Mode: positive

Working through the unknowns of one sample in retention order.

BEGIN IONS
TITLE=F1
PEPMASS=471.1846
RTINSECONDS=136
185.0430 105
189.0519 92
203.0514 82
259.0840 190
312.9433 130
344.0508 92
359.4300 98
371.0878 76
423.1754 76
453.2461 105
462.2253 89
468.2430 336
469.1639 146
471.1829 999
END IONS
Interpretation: Best ion formula, uncertain: C20H32NaO11+. Another ion of the same compound would help confirm this.

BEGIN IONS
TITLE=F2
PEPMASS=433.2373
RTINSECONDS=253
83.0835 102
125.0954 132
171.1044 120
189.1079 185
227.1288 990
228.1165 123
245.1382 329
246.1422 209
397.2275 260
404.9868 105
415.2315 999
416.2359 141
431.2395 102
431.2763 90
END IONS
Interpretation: No confident formula. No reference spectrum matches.

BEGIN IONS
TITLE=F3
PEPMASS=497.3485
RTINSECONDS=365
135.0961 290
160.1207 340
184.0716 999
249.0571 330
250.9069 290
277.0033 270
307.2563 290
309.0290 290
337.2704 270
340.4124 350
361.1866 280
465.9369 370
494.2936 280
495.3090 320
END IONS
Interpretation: No confident formula. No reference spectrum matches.

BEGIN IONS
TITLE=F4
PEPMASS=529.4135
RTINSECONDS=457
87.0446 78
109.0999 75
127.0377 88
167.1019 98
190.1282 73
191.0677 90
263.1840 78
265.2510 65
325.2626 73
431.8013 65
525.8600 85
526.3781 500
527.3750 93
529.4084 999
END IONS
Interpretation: Fragments with one fitting formula: 87.0446 C4H7O2+. No confident formula. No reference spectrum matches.
